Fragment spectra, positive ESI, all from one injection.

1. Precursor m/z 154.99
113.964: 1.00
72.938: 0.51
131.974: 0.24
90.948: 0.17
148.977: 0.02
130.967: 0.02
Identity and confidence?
Likely inorganic or metal-containing ion. Elutes at 233 s.

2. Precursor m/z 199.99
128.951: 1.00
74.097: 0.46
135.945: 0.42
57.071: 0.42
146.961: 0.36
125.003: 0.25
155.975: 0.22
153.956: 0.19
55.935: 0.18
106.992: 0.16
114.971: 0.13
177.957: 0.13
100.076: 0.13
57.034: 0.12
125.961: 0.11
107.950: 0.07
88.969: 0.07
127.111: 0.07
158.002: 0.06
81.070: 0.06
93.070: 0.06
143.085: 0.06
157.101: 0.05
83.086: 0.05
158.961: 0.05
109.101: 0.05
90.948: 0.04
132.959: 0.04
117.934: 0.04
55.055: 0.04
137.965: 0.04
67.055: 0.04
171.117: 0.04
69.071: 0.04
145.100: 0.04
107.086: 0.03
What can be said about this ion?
Probably not a sample metabolite as such: iron adduct ion, FeC4H13O3Cl+. Elutes at 238 s.

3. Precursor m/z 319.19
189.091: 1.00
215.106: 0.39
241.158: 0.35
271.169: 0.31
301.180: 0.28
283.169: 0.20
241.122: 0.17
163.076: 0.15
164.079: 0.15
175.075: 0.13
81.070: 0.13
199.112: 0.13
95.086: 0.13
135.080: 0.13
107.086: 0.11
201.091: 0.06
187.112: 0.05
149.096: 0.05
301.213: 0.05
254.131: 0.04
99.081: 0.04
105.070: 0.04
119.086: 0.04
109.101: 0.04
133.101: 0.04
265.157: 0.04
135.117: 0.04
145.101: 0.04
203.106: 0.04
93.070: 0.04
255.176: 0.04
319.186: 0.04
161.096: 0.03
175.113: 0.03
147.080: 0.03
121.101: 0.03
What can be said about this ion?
Fragments with one fitting formula: 135.080 C9H11O+, 107.086 C8H11+, 95.086 C7H11+, 81.070 C6H9+. Elutes at 231 s.

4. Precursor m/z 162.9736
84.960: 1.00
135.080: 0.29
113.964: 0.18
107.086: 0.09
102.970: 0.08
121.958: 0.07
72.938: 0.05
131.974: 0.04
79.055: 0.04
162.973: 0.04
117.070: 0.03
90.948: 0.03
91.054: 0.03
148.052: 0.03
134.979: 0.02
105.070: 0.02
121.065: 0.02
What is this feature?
Likely inorganic or metal-containing ion. Elutes at 232 s.

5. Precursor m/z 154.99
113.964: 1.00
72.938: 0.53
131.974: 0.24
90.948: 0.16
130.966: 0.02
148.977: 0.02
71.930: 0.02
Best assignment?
Likely inorganic or metal-containing ion. Elutes at 236 s.

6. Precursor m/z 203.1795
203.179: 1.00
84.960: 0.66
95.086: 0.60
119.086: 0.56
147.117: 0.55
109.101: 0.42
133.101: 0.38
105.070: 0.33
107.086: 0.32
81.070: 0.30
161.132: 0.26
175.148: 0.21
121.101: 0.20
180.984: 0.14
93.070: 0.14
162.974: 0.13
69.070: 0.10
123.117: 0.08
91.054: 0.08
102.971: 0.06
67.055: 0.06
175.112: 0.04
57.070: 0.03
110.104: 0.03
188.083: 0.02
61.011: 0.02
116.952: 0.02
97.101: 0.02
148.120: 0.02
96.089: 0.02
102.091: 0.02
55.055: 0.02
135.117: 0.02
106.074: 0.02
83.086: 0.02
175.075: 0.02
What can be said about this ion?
Fragments with one fitting formula: 147.117 C11H15+, 133.101 C10H13+, 119.086 C9H11+, 109.101 C8H13+, 95.086 C7H11+. Elutes at 235 s.

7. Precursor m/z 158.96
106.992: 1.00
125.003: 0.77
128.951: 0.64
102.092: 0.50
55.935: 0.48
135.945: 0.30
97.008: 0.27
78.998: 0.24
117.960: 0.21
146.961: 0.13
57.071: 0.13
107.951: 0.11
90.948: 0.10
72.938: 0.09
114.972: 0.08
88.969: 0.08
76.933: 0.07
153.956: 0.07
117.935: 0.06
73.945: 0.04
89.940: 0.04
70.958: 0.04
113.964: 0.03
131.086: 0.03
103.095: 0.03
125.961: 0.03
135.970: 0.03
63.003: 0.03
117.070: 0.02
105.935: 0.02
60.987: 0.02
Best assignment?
Probably not a sample metabolite as such: calcium adduct ion, CaC4H2NO2Na+. Elutes at 233 s.

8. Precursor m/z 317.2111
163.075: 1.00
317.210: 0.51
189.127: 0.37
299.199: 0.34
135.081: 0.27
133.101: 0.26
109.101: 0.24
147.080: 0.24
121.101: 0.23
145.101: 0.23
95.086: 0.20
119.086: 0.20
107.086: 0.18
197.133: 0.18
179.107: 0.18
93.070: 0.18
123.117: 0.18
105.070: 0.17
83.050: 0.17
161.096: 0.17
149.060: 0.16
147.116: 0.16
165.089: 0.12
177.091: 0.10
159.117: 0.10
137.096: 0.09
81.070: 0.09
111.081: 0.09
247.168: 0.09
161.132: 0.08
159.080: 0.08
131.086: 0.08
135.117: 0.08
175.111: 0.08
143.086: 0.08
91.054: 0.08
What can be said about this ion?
Fragments with one fitting formula: 147.080 C10H11O+, 135.081 C9H11O+, 133.101 C10H13+, 121.101 C9H13+, 109.101 C8H13+. Elutes at 233 s.

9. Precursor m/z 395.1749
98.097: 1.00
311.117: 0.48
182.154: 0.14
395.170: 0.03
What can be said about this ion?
Fragments with one fitting formula: 98.097 C6H12N+. Elutes at 232 s.

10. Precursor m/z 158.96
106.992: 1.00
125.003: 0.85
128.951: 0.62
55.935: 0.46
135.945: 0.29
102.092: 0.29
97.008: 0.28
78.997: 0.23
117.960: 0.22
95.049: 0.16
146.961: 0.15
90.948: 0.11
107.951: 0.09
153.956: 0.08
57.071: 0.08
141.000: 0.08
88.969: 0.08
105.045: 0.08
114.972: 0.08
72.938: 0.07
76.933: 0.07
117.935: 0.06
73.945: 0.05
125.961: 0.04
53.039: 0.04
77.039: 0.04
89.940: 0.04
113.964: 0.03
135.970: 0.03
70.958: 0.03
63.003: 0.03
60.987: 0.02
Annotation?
Probably not a sample metabolite as such: calcium adduct ion, CaC4H2NO2Na+. Elutes at 236 s.

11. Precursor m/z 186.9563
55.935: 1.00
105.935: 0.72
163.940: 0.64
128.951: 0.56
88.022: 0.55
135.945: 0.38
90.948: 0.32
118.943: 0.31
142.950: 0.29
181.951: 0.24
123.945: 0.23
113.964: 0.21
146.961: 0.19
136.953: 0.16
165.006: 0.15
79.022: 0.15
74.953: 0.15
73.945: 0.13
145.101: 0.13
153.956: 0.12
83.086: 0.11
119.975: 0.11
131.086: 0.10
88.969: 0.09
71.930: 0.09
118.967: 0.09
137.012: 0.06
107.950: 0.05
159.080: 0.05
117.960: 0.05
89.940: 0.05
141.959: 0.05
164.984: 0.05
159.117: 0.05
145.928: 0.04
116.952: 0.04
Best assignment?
Likely inorganic or metal-containing ion. Elutes at 238 s.

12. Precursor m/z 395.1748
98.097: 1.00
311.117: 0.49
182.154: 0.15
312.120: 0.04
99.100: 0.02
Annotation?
Fragments with one fitting formula: 98.097 C6H12N+. Elutes at 237 s.

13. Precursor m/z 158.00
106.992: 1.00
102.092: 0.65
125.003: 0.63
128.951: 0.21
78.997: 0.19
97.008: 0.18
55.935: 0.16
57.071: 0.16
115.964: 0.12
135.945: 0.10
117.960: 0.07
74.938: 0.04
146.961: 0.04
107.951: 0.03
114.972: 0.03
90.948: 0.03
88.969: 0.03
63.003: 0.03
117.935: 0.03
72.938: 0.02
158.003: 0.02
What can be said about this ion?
Likely inorganic or metal-containing ion. A better scan would help confirm this. Elutes at 233 s.

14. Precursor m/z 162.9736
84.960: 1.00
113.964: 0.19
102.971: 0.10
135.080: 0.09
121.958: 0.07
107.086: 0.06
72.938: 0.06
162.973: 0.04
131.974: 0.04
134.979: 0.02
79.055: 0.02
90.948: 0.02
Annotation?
Likely inorganic or metal-containing ion. Elutes at 238 s.

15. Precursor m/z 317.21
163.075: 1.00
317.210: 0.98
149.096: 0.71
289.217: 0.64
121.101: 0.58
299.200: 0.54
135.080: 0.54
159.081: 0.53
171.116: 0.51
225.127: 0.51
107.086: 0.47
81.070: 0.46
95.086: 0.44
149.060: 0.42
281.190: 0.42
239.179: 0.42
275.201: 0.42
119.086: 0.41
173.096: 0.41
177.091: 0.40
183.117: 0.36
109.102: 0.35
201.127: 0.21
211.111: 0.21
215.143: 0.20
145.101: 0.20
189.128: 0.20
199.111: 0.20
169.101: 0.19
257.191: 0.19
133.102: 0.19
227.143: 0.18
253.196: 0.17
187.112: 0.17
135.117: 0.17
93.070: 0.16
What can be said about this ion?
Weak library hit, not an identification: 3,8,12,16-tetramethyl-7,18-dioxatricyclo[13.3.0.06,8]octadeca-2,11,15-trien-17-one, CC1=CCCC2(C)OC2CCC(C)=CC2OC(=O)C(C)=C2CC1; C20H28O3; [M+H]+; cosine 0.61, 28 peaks. Fragments with one fitting formula: 171.116 C13H15+, 149.096 C10H13O+, 135.080 C9H11O+, 121.101 C9H13+, 107.086 C8H11+. Elutes at 237 s.

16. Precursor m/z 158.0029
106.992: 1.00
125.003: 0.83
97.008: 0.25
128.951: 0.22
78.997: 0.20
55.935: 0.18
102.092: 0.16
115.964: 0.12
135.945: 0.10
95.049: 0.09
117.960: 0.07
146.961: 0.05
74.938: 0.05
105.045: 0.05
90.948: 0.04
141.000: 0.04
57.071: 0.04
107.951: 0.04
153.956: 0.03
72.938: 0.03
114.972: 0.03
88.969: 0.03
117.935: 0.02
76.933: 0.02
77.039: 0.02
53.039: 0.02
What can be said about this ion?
Unknown. Elutes at 237 s.

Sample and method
Organism: Euphorbiaceae
Instrument: Q-Exactive Plus
Preparation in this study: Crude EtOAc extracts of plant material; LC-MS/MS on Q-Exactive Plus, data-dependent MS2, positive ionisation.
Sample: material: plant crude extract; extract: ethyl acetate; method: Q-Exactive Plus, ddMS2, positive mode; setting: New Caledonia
Dataset: New Caledonian Euphorbiaceae part2
